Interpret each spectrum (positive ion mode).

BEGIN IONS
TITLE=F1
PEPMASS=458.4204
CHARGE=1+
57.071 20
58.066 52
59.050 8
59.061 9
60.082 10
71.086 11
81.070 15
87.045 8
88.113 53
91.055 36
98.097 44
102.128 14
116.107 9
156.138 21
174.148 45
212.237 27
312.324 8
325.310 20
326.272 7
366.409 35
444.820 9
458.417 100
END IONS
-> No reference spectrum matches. Candidate ion formulas, none certain: C27H56NO4+, score 0.88. Assuming C27H56NO4+: main product ions: 366.409 C25H52N+, 325.310 C21H41O2+, 212.237 C14H30N+, 174.148 C9H20NO2+, 156.138 C9H18NO+, 116.107 C6H14NO+, 102.128 C6H16N+, 98.097 C6H12N+, 91.055 C7H7+, 88.113 C5H14N+, 87.045 C4H7O2+, 81.070 C6H9+, 71.086 C5H11+, 60.082 C3H10N+, 59.050 C3H7O+, 58.066 C3H8N+, 57.071 C4H9+. RT = 3.3 min Collision energy 40.

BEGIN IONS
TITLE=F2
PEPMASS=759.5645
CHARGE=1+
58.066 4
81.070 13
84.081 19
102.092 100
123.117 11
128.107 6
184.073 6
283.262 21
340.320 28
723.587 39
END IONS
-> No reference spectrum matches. No confident formula. Fragments with one fitting formula: 123.117 C9H15+, 84.081 C5H10N+, 81.070 C6H9+. Often a marker: 84.081 (lysine or pipecolate immonium); isomers are possible. RT = 3.4 min Collision energy 40.

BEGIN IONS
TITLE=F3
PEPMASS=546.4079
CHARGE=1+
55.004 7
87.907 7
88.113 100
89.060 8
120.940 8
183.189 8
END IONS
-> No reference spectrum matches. No confident formula. Fragments with one fitting formula: 89.060 C4H9O2+, 88.113 C5H14N+. RT = 3.5 min Collision energy 40.

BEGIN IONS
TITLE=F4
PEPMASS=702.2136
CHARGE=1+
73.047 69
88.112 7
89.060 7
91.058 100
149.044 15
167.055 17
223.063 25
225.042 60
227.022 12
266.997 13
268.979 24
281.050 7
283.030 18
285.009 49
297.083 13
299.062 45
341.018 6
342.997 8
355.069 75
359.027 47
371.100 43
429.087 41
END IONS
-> Likely siloxane background ion. Confidence 0.95. RT = 3.5 min Collision energy 40.

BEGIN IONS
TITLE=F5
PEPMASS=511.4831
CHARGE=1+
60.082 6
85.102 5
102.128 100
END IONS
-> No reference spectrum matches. Candidate ion formulas, none certain: C31H63N2O3+, score 0.71. If right, neutral C31H62N2O3, [M+H]+. Assuming C31H63N2O3+: assigned ions: 102.128 C6H16N+, 85.102 C6H13+, 60.082 C3H10N+. RT = 3.6 min Collision energy 40.

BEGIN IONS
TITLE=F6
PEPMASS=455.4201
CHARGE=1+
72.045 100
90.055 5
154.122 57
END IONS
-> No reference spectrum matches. Candidate ion formulas, none certain: C27H55N2O3+, score 0.75. If right, neutral C27H54N2O3, [M+H]+. Assuming C27H55N2O3+: fragment formulas: 154.122 C9H16NO+, 90.055 C3H8NO2+, 72.045 C3H6NO+. RT = 3.6 min Collision energy 40.

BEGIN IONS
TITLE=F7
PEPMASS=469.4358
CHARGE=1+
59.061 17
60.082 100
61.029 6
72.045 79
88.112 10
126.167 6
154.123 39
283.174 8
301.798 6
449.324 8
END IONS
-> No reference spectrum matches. Candidate ion formulas, none certain: C28H57N2O3+, score 0.74. If right, neutral C28H56N2O3, [M+H]+. Assuming C28H57N2O3+: main product ions: 154.123 C9H16NO+, 88.112 C5H14N+, 72.045 C3H6NO+, 61.029 C2H5O2+, 60.082 C3H10N+, 59.061 C2H7N2+. RT = 3.6 min Collision energy 40.

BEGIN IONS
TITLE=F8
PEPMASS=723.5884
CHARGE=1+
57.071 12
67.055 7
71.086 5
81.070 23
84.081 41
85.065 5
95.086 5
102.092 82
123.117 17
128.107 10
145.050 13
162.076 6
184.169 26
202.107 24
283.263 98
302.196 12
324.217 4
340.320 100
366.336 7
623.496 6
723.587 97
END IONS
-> Ion formula probably C42H79N2O7+. Confidence 0.69. RT = 3.6 min Collision energy 40.
Annotated peaks: 57.071 C4H9+ | 67.055 C5H7+ | 71.086 C5H11+ | 81.070 C6H9+ | 84.081 C5H10N+ | 85.065 C5H9O+ | 95.086 C7H11+ | 102.092 C5H12NO+ | 123.117 C9H15+ | 128.107 C7H14NO+ | 145.050 C6H9O4+ | 184.169 C11H22NO+ | 202.107 C9H16NO4+ | 283.263 C18H35O2+ | 302.196 C15H28NO5+ | 324.217 C18H30NO4+ | 340.320 C21H42NO2+ | 366.336 C23H44NO2+ | 723.587 C42H79N2O7+ precursor

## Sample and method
Sample origin: Mus musculus
MS platform: Thermo Q Exactive Plus Orbitrap
Study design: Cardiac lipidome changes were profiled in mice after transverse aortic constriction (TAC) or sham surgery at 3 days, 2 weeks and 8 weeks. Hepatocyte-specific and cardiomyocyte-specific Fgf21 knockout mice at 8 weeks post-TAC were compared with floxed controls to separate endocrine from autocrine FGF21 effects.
This injection: genotype: Fgf21 floxed control (wild type); material: heart; treatment: sham surgery (control); time: 3 days post-surgery; method: positive ion mode, reversed phase C18
Dataset: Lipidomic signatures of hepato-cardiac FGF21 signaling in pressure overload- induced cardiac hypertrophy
